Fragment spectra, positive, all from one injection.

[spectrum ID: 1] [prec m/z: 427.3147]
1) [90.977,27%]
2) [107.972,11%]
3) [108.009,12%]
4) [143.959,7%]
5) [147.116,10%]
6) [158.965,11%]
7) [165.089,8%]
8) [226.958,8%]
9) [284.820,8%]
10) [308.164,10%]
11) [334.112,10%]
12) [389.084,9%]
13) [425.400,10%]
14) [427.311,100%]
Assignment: Unknown. Elutes at 512 s.

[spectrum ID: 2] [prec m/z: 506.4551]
1) [142.025,5%]
2) [206.200,4%]
3) [217.199,4%]
4) [234.222,100%] <C16H28N+>
5) [235.221,19%]
6) [459.015,4%]
7) [470.461,4%]
8) [488.305,5%]
9) [488.449,53%] <C32H58NO2+ loss of H2O>
10) [489.451,19%]
11) [504.282,6%]
12) [504.364,7%]
Assignment: A weak lead: Cer 32:3;O2, C32H59NO3, [M+H]+. A better scan would help confirm this. Estimated probability 0.63. Elutes at 520 s.

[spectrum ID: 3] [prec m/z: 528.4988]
1) [190.907,25%]
2) [191.901,6%]
3) [208.911,5%]
4) [226.953,11%]
5) [238.254,13%] <C16H32N+>
6) [239.255,10%]
7) [256.265,22%] <C16H34NO+>
8) [272.263,7%]
9) [492.480,9%] <C32H62NO2+ loss of 2 H2O>
10) [493.472,8%]
11) [510.490,100%] <C32H64NO3+ loss of H2O>
12) [511.493,31%]
13) [512.503,9%]
14) [528.500,95%] <C32H66NO4+ (precursor)>
Assignment: A weak lead: Cer 32:0;O3, C32H65NO4, [M+H]+. Estimated probability 0.51. Elutes at 541 s.

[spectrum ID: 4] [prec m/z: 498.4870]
1) [95.085,12%] <C7H11+>
2) [158.960,14%]
3) [228.233,17%] <C14H30NO+>
4) [256.262,17%] <C16H34NO+>
5) [257.260,11%]
6) [270.280,24%] <C17H36NO+>
7) [284.819,25%]
8) [285.814,12%]
9) [286.817,12%]
10) [302.828,11%]
11) [429.335,15%]
12) [480.476,100%] <C31H62NO2+ loss of H2O>
13) [481.482,14%]
14) [498.487,53%] <C31H64NO3+ (precursor)>
Assignment: Likely formula C31H63NO3 ([M+H]+, ion C31H64NO3+). Class: Sphingolipids. Estimated probability 0.82. Elutes at 543 s.

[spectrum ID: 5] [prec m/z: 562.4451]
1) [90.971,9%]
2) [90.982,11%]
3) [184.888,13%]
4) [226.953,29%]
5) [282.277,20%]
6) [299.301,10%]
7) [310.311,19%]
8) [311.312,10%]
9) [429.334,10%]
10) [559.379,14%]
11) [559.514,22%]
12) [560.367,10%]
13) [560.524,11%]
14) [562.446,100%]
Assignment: No annotation. Elutes at 550 s.

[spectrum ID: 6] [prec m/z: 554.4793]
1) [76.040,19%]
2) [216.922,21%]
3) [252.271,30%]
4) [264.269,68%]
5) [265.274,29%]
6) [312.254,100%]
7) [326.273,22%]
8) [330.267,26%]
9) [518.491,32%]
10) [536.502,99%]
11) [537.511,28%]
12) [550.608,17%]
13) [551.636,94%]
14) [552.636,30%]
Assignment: [M+H]+ of C33H63NO5; a weak lead is CC(C)CCCCCCCCCCCC(=O)OC(CCCCCCCCCCC(C)C)CC(=O)NCC(=O)O or something close to it. Much of the strong signal is not assigned to this ion. Elutes at 565 s.

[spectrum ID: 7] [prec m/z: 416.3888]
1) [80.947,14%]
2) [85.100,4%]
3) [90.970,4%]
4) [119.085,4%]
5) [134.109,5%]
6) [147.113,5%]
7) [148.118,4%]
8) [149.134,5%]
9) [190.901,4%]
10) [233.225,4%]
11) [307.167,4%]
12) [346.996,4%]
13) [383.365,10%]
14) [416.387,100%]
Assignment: Best ion formula, uncertain: C28H50NO+. Elutes at 568 s.

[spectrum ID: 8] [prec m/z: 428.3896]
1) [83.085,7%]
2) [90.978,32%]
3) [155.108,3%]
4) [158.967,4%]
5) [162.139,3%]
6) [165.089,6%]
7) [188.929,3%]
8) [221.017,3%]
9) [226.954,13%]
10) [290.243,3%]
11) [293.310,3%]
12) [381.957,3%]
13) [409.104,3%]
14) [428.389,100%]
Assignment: Fragments with one fitting formula: 83.085 C6H11+. Elutes at 574 s.

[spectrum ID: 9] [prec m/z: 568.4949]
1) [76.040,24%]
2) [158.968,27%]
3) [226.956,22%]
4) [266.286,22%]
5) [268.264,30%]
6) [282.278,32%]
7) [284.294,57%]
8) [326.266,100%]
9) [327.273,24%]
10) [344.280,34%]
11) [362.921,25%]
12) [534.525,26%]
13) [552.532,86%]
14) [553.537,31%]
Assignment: Best ion formula, uncertain: C34H66NO5+. Elutes at 578 s.

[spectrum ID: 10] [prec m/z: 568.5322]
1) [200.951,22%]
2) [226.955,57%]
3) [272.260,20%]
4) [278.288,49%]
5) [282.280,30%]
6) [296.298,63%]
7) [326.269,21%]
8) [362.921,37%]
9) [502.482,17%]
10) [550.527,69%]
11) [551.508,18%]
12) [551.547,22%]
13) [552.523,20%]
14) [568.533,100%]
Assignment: Best ion formula, uncertain: C35H70NO4+. Much of the strong signal is not assigned to this ion. Elutes at 589 s.

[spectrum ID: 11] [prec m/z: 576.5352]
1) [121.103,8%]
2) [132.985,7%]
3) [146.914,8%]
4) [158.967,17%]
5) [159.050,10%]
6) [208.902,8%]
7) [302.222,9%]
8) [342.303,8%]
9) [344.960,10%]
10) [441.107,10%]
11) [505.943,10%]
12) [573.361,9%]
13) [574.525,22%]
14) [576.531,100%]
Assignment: Best ion formula, uncertain: C35H71NNaO3+. This ion alone may not settle the call. Elutes at 617 s.

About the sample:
Sample origin: Homo sapiens
Acquired on: impact
Time: day 0
Method: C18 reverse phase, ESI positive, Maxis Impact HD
Extract: ethanol-water (9:1)
Clinical group: healthy
Material: feces
Study: Malawi Legume Study
Keywords: Stool, metabolomics
